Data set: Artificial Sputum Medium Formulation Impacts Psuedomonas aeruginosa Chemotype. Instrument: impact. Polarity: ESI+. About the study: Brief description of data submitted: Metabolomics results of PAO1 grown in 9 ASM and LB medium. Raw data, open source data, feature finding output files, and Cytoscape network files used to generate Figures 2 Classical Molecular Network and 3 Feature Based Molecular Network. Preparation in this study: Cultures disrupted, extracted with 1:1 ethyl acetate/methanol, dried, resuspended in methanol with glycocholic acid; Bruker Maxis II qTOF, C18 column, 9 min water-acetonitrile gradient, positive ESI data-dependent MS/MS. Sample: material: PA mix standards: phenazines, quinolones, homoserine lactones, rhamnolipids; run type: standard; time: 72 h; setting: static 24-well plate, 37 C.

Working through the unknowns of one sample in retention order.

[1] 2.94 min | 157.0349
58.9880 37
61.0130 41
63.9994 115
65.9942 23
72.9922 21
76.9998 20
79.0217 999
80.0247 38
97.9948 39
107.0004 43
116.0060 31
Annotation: Ion formula probably C4H13O2S2+. This spectrum alone may not be enough to confirm it. Confidence 0.75.
Peak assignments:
  79.0217 = C2H7OS+ (C2H6OS lost)

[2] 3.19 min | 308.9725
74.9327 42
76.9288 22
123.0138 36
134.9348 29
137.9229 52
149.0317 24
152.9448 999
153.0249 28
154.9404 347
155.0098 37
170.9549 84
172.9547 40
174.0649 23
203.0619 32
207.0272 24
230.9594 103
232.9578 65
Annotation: Likely inorganic or metal-containing ion. Confidence 0.80.

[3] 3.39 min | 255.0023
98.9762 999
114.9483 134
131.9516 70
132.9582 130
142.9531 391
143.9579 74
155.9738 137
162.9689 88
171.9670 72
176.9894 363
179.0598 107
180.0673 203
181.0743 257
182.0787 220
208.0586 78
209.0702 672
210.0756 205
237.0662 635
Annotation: Likely inorganic or metal-containing ion. This scan alone may not settle the call. Confidence 0.78.

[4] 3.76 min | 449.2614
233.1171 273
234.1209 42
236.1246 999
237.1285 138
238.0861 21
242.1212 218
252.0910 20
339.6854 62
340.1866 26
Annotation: Tentatively C7-HSL, CCCCCCC(=O)NC1CCOC1=O or a related isomer (C11H19NO3, [2M+Na]+). Likely class: Carboxylic acids and derivatives. This ion alone may not settle the call. Confidence 0.65.
Peak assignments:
  233.1171 = C14H17O3+
  236.1246 = C11H19NNaO3+

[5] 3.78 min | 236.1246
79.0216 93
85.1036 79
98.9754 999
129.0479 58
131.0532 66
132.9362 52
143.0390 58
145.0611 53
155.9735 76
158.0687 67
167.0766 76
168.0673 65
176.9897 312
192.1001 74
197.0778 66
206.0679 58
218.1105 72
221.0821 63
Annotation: Ion formula C11H19NNaO3+; adduct and structure open. This ion alone may not settle the call. Much of the strong signal is not assigned to this ion.

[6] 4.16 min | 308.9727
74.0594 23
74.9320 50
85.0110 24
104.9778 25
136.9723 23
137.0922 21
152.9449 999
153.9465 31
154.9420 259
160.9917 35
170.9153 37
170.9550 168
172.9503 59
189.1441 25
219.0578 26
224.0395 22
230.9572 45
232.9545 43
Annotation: Likely inorganic or metal-containing ion. Confidence 0.80.

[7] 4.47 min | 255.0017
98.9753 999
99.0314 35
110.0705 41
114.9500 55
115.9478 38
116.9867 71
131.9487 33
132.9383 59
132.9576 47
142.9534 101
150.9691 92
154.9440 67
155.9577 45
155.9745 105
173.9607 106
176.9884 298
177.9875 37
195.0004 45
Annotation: Likely inorganic or metal-containing ion. Confidence 0.80.

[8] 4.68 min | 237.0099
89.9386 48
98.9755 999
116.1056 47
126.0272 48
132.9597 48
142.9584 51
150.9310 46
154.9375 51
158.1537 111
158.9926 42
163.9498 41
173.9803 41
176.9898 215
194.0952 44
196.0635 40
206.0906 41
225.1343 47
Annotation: Precursor loses C2H4O2 to 176.9898.

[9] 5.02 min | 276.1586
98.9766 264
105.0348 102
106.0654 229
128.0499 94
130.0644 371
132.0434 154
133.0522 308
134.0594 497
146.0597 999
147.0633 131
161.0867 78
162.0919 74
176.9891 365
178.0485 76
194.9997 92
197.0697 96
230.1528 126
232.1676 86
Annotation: Ion formula probably C16H22NO3+. Confidence 0.54.
Peak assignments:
  106.0654 = C7H8N+
  130.0644 = C9H8N+
  132.0434 = C8H6NO+
  133.0522 = C8H7NO+•
  134.0594 = C8H8NO+
  146.0597 = C9H8NO+
  178.0485 = C9H8NO3+ (C7H14 lost)
  230.1528 = C15H20NO+ (CH2O2 lost)
  232.1676 = C15H22NO+ (CO2 lost)
Chance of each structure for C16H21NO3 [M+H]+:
  0.10 3-Heptyl-3-hydroxy-2,4(1H,3H)-quinoline-dione, CCCCCCCC1(O)C(=O)c2ccccc2N=C1O
  0.06 CCCCCCOC(=O)Cc1c[nH]c2ccc(O)cc12 (in silico)
  0.84 none of these

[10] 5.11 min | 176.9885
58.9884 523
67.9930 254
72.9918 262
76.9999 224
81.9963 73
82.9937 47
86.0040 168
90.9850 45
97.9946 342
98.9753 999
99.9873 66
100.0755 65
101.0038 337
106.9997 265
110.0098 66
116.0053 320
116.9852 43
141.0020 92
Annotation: No confident match or formula.

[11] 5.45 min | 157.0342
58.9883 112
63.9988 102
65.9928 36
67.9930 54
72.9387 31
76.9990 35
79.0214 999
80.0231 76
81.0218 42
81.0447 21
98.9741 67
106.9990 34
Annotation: Ion formula probably C4H13O2S2+. This spectrum alone may not be enough to confirm it. Confidence 0.82.
Peak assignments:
  79.0214 = C2H7OS+ (C2H6OS lost)

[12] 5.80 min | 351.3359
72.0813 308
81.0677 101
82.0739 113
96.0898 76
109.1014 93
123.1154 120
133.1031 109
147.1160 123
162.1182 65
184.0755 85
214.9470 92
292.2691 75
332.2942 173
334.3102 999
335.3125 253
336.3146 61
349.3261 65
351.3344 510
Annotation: Tentatively the lipid FA 18:2 amide of putrescine (C22H42N2O, [M+H]+). Confidence 0.75.
Peak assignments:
  72.0813 = C4H10N+
  109.1014 = C8H13+
  123.1154 = C9H15+
  147.1160 = C11H15+
  334.3102 = C22H40NO+ (NH3 lost)
  351.3344 = C22H43N2O+ precursor

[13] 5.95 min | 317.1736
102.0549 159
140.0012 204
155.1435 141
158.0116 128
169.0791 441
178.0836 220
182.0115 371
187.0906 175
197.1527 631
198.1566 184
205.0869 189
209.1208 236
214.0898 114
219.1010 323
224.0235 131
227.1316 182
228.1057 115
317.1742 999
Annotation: No confident match or formula.

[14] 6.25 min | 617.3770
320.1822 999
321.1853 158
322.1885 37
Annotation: [2M+Na]+ of C16H27NO4, probably 3-oxo-C12 homoserine lactone, CCCCCCCCCC(=O)CC(=O)NC1CCOC1=O. This ion alone may not settle the call. Confidence 0.75.

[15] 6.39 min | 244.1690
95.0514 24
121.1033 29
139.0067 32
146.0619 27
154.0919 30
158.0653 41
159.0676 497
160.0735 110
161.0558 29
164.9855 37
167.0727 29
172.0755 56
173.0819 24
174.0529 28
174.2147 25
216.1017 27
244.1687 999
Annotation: Ion formula probably C16H22NO+. May be an in-source fragment. Confidence 0.80.
Peak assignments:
  159.0676 = C10H9NO+•
  172.0755 = C11H10NO+ (C5H12 lost)
  244.1687 = C16H22NO+ precursor

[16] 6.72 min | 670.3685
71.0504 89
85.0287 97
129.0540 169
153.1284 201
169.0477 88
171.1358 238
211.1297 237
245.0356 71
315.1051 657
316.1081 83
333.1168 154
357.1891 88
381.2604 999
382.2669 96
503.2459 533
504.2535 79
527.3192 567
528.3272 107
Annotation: No confident match or formula.

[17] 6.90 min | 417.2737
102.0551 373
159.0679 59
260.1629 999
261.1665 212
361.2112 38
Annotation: Ranked ion formulas (unconfirmed): C24H37N2O4+ (score 0.18, explains 57%).

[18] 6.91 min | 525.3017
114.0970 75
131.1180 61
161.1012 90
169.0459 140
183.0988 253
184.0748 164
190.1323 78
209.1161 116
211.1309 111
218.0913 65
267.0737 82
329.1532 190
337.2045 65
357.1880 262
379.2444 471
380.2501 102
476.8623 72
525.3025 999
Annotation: Precursor loses C6H10O4 to 379.2444.

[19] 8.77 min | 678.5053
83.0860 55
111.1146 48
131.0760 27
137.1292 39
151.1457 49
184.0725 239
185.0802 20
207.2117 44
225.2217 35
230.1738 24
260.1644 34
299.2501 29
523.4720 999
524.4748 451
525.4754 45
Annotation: Ion C36H73NO8P+, likely [M+H]+ of C36H72NO8P; structure open. Likely class: Glycerophospholipids. Confidence 0.77.
Peak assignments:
  83.0860 = C6H11+
  184.0725 = C5H15NO4P+
  523.4720 = C33H63O4+
Chance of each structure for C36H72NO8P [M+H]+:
  0.09 CCCCCCCCCCCCCCC(=O)OCC(COP(=O)(O)OCCNC)OC(=O)CCCCCCCCCCCCCC
  0.06 CCCCCCCCCCCCCCC(=O)OCC(COP(=O)(O)OCCCN)OC(=O)CCCCCCCCCCCCCC
  0.85 none of these

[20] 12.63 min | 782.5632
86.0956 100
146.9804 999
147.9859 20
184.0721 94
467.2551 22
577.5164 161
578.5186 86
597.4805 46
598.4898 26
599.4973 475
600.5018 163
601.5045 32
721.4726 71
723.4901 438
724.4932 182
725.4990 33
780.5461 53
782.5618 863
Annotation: Probably PC 34:1, C42H82NO8P, as [M+Na]+. Confidence 0.84.
Peak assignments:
  86.0956 = C5H12N+
  146.9804 = C2H5NaO4P+
  723.4901 = C39H73NaO8P+ (C3H9N lost)
  782.5618 = C42H82NNaO8P+ precursor

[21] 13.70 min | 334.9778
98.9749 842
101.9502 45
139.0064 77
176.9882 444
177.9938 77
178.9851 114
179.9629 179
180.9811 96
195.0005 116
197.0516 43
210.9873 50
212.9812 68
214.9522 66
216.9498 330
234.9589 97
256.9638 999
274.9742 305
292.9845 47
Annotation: Likely inorganic or metal-containing ion. Confidence 0.80.

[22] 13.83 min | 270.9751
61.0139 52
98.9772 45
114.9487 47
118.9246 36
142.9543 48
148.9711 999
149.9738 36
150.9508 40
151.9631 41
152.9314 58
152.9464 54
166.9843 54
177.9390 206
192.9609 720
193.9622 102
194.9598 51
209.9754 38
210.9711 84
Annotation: Likely inorganic or metal-containing ion. Confidence 0.80.

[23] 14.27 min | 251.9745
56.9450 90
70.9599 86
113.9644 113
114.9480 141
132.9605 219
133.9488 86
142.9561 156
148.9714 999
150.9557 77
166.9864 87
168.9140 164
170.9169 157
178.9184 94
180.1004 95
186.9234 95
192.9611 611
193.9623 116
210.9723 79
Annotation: Ion formula probably C7H3NNaO8+. Confidence 0.56.
Peak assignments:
  148.9714 = C3HO7+

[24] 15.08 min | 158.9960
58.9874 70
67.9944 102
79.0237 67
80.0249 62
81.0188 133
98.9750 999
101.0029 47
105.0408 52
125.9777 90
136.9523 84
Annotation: Likely inorganic or metal-containing ion. This scan alone may not settle the call. Confidence 0.66.

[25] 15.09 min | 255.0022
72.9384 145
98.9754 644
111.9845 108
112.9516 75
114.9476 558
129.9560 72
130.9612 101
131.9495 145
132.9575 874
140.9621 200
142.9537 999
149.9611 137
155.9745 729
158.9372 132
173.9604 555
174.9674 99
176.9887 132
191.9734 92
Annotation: Likely inorganic or metal-containing ion. Confidence 0.80.
